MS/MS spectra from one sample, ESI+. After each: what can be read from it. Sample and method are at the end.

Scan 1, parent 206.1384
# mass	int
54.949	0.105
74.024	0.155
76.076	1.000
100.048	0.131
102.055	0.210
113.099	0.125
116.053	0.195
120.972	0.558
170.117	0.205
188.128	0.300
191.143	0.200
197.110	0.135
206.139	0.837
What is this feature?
Ion formula probably C9H20NO4+. Another ion of the same compound would help confirm this. tR 173 s. Energy setting: 35.
Annotated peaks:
  74.024: C2H4NO2+ (loss of C7H16O2)
  76.076: C3H10NO+ (loss of C6H10O3)
  102.055: C4H8NO2+ (loss of C5H12O2)
  170.117: C9H16NO2+ (loss of 2 H2O)
  188.128: C9H18NO3+ (loss of H2O)
  206.139: C9H20NO4+ (precursor)

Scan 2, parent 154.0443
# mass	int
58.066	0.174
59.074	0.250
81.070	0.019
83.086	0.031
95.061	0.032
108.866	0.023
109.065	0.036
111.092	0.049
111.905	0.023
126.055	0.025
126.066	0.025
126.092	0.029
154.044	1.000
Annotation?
Small ions: 109.065 C7H9O+, 95.061 C5H7N2+, 81.070 C6H9+. No formula scored well. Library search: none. tR 193 s. Energy setting: 35.

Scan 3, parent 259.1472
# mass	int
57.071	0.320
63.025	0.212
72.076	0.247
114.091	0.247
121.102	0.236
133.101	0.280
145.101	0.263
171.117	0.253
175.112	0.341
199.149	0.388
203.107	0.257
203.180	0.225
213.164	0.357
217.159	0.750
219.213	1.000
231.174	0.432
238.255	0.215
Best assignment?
Small ions: 145.101 C11H13+, 133.101 C10H13+, 121.102 C9H13+, 114.091 C6H12NO+. No formula scored well. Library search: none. tR 162 s. Energy setting: 35.

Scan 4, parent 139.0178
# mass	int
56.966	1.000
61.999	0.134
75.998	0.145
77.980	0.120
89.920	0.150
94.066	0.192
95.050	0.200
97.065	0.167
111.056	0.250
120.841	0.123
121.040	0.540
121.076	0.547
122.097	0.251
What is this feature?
Reads as calcium adduct ion (CaC4H7N2O+). This scan alone may not settle the call. tR 150 s. Energy setting: 35.

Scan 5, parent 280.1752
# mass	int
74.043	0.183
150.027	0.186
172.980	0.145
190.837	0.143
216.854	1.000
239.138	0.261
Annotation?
Ion formula probably C12H26NO6+. This scan alone may not settle the call. Some main peaks are unassigned, so the spectrum may be mixed. tR 168 s. Energy setting: 35.

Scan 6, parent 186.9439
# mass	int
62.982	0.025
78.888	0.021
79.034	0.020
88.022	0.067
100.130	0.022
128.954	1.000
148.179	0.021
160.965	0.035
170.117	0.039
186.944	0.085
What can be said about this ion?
Likely inorganic or metal-containing ion. tR 162 s. Energy setting: 35.

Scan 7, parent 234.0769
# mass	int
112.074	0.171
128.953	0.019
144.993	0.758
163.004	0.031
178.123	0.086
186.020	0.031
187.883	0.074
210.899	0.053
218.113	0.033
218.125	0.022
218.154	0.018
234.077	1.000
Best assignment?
[M+Na]+ of C7H17NO4S; best candidate, uncertain: C[N+](C)(CCO)CCCS(=O)(=O)[O-]. Class: Organic sulfonic acids and derivatives. tR 194 s. Energy setting: 35.
Ranked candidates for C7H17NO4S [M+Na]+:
  C[N+](C)(CCO)CCCS(=O)(=O)[O-]: 0.54
  something else: 0.46
Annotated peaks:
  112.074: C4H11NNaO+ (loss of C3H6O3S)
  144.993: C3H6NaO3S+ (loss of C4H11NO)
  163.004: C3H8NaO4S+ (loss of C4H9N)
  234.077: C7H17NNaO4S+ (precursor)

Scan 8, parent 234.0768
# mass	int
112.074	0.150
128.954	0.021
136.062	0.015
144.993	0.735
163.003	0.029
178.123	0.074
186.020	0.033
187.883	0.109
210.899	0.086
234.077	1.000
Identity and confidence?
[M+Na]+ of C7H17NO4S; best candidate, uncertain: C[N+](C)(CCO)CCCS(=O)(=O)[O-]. Class: Organic sulfonic acids and derivatives. tR 147 s. Energy setting: 35.
Ranked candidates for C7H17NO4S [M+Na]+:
  C[N+](C)(CCO)CCCS(=O)(=O)[O-]: 0.54
  something else: 0.46
Annotated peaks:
  112.074: C4H11NNaO+ (loss of C3H6O3S)
  144.993: C3H6NaO3S+ (loss of C4H11NO)
  234.077: C7H17NNaO4S+ (precursor)

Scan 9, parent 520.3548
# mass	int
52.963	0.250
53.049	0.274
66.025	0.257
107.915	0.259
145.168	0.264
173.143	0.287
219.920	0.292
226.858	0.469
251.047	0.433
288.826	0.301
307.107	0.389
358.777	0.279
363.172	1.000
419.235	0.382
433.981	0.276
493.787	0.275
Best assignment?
Ion formula probably C30H51NO4P+. This scan alone may not settle the call. Some main peaks are unassigned, so the spectrum may be mixed. tR 171 s. Energy setting: 35.

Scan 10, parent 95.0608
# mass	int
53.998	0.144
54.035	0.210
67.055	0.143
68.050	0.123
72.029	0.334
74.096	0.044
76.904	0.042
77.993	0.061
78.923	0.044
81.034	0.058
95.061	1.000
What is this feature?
Mass differences fit HCN to 68.050. Small ions: 67.055 C5H7+. No formula scored well. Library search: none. tR 184 s. Energy setting: 35.

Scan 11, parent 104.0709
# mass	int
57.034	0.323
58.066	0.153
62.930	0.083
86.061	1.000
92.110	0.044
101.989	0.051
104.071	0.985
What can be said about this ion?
Likely 3-aminoisobutanoic acid, CC(CN)C(=O)O (C4H9NO2, [M+H]+). tR 158 s. Energy setting: 35.
Ranked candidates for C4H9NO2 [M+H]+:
  3-aminoisobutanoic acid, CC(CN)C(=O)O: 0.80
  something else: 0.20
Annotated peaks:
  57.034: C3H5O+ (loss of CH5NO)
  58.066: C3H8N+ (loss of CH2O2)
  86.061: C4H8NO+ (loss of H2O)
  104.071: C4H10NO2+ (precursor)

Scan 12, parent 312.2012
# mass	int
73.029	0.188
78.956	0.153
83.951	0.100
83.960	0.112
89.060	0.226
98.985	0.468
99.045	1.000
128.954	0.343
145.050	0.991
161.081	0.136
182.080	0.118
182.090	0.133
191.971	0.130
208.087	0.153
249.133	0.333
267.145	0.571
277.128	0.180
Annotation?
Likely formula C13H26O7 ([M+NH4]+, ion C13H30NO7+). Class: Carboxylic acids and derivatives. This scan alone may not settle the call. tR 148 s. Energy setting: 35.
Ranked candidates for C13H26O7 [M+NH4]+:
  CCOC(=O)CCOCCOCCOCCOCCO: 0.28
  CCOCCOCCOCCOCCOCCC(=O)O: 0.20
  something else: 0.52
Annotated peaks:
  73.029: C3H5O2+
  89.060: C4H9O2+
  99.045: C5H7O2+
  145.050: C6H9O4+ (loss of C7H21NO3)
  161.081: C7H13O4+ (loss of C6H17NO3)
  249.133: C11H21O6+ (loss of C2H9NO)
  267.145: C11H23O7+ (loss of C2H7N)

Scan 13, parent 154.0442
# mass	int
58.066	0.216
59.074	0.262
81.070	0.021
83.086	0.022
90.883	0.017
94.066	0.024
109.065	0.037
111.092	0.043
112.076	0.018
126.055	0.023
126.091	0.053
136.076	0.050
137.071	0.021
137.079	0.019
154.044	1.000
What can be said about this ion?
Small ions: 109.065 C7H9O+, 94.066 C6H8N+, 81.070 C6H9+. No formula scored well. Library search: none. tR 158 s. Energy setting: 35.

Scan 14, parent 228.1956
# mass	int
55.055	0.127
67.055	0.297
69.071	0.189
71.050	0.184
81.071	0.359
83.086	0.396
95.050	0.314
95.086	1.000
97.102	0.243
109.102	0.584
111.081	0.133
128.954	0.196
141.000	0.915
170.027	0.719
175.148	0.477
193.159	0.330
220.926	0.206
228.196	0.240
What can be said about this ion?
Likely formula C13H25NO2 ([M+H]+, ion C13H26NO2+). The spectrum may be mixed. tR 157 s. Energy setting: 35.
Ranked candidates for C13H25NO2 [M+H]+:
  13-aminotridec-8-enoic acid, NCCCCC=CCCCCCCC(=O)O: 0.33
  something else: 0.67
Annotated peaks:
  55.055: C4H7+ (loss of C9H19NO2)
  67.055: C5H7+ (loss of C8H19NO2)
  69.071: C5H9+ (loss of C8H17NO2)
  71.050: C4H7O+ (loss of C9H19NO)
  81.071: C6H9+ (loss of C7H17NO2)
  83.086: C6H11+ (loss of C7H15NO2)
  95.050: C6H7O+ (loss of C7H19NO)
  95.086: C7H11+ (loss of C6H15NO2)
  97.102: C7H13+ (loss of C6H13NO2)
  109.102: C8H13+ (loss of C5H13NO2)
  111.081: C7H11O+ (loss of C6H15NO)
  175.148: C13H19+ (loss of 2 H2O + NH3)
  193.159: C13H21O+ (loss of H2O + NH3)
  228.196: C13H26NO2+ (precursor)

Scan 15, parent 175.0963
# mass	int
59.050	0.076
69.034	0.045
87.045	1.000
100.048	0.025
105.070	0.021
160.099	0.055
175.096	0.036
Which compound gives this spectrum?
Likely formula C8H14O4 ([M+H]+, ion C8H15O4+). tR 161 s. Energy setting: 35.
Annotated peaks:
  59.050: C3H7O+ (loss of C5H8O3)
  69.034: C4H5O+ (loss of C4H10O3)
  87.045: C4H7O2+ (loss of C4H8O2)
  175.096: C8H15O4+ (precursor)

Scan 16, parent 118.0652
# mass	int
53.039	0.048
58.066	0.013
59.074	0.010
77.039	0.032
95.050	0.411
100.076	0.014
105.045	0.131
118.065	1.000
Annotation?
Ion formula probably C8H8N+. tR 154 s. Energy setting: 35.

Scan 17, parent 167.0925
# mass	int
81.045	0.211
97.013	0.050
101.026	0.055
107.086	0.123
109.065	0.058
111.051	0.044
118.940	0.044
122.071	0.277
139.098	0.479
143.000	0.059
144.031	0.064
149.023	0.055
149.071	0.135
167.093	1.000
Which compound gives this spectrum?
[M+H]+ of C7H10N4O; best candidate, uncertain: 4-amino-5-formamidomethyl-2-methylpyrimidine, Cc1ncc(CNC=O)c(N)n1. The spectrum may be mixed. tR 177 s. Energy setting: 35.
Ranked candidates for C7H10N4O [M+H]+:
  4-amino-5-formamidomethyl-2-methylpyrimidine, Cc1ncc(CNC=O)c(N)n1: 0.61
  N-[(Z)-3-(2-amino-1H-imidazol-5-yl)prop-2-enyl]formamide, Nc1ncc(C=CCNC=O)[nH]1: 0.03
  something else: 0.36
Annotated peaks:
  81.045: C4H5N2+ (loss of C3H6N2O)
  122.071: C6H8N3+ (loss of CH3NO)
  139.098: C6H11N4+ (loss of CO)
  167.093: C7H11N4O+ (precursor)

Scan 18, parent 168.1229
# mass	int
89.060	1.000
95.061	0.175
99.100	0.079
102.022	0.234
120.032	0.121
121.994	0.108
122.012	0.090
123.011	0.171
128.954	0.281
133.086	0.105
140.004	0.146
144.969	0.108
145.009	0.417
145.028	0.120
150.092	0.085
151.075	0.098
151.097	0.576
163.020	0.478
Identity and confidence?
Likely Triethylene glycol, OCCOCCOCCO (C6H14O4, [M+NH4]+). tR 152 s. Energy setting: 35.

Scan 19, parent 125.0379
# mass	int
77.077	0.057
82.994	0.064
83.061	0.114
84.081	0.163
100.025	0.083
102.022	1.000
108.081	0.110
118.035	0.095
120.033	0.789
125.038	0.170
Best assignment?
No formula scored well. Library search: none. The spectrum may be mixed. tR 154 s. Energy setting: 35.

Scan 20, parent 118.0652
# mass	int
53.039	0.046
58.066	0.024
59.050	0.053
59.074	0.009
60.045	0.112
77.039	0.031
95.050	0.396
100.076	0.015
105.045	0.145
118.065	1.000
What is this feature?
Ion formula probably C8H8N+. tR 178 s. Energy setting: 35.

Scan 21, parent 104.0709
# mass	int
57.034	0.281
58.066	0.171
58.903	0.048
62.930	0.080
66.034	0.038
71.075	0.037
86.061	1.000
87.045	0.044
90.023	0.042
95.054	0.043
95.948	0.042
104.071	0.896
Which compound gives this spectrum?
Likely 3-aminoisobutanoic acid, CC(CN)C(=O)O (C4H9NO2, [M+H]+). tR 181 s. Energy setting: 35.
Ranked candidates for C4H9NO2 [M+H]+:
  3-aminoisobutanoic acid, CC(CN)C(=O)O: 0.79
  something else: 0.21
Annotated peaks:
  57.034: C3H5O+ (loss of CH5NO)
  58.066: C3H8N+ (loss of CH2O2)
  86.061: C4H8NO+ (loss of H2O)
  87.045: C4H7O2+ (loss of NH3)
  104.071: C4H10NO2+ (precursor)

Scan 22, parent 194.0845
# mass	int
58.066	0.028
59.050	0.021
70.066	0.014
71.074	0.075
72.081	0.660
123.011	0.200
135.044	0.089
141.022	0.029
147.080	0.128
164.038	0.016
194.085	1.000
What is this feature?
Ion formula probably C7H16NO3S+. tR 158 s. Energy setting: 35.
Annotated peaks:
  58.066: C3H8N+ (loss of C4H8O3S)
  72.081: C4H10N+ (loss of C3H6O3S)
  123.011: C3H7O3S+ (loss of C4H9N)
  194.085: C7H16NO3S+ (precursor)

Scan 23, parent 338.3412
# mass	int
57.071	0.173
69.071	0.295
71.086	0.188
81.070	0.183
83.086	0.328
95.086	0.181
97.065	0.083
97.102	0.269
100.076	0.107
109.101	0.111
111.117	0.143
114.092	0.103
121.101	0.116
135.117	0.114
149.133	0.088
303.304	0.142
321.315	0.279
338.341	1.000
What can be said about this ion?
Likely the lipid FA 22:1 amide (C22H43NO, [M+H]+). tR 197 s. Energy setting: 35.
Annotated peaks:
  57.071: C4H9+
  69.071: C5H9+
  71.086: C5H11+
  81.070: C6H9+
  83.086: C6H11+
  95.086: C7H11+
  97.065: C6H9O+
  97.102: C7H13+
  100.076: C5H10NO+
  109.101: C8H13+
  111.117: C8H15+
  114.092: C6H12NO+
  121.101: C9H13+
  135.117: C10H15+
  149.133: C11H17+ (loss of C11H27NO)
  338.341: C22H44NO+ (precursor)

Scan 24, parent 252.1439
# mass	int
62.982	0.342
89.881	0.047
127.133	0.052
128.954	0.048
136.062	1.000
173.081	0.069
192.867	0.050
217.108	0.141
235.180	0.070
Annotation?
The ion is C10H22NO6+. This scan alone may not settle the call. tR 196 s. Energy setting: 35.

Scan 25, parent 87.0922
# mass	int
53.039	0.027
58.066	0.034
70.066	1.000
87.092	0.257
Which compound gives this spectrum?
Likely formula C4H10N2 ([M+H]+, ion C4H11N2+). tR 147 s. Energy setting: 35.
Ranked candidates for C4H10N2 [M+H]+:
  2-methylprop-1-ene-1,1-diamine, CC(C)=C(N)N: 0.11
  1-imino-2-methylpropan-2-amine, CC(C)(N)C=N: 0.04
  but-3-ene-1,1-diamine, C=CCC(N)N: 0.04
  2-(methylideneamino)propan-2-amine, C=NC(C)(C)N: 0.04
  pyrrolidin-3-amine, NC1CCNC1: 0.03
  something else: 0.74
Annotated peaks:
  70.066: C4H8N+ (loss of NH3)
  87.092: C4H11N2+ (precursor)

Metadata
Acquired on: Q Exactive
Preparation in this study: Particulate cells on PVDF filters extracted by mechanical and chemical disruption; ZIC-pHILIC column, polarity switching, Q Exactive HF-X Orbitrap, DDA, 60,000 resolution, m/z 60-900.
Time: 12 hours
Method: HILIC positive mode DDA
Dose: 90 nM
Treatment: 13C7,15N-labelled homarine
Material: marine particulate matter on filter
Latitude and longitude as deposited: 48.15 N, 123.01 W
Setting: Puget Sound seawater, 8 m depth, summer
Study: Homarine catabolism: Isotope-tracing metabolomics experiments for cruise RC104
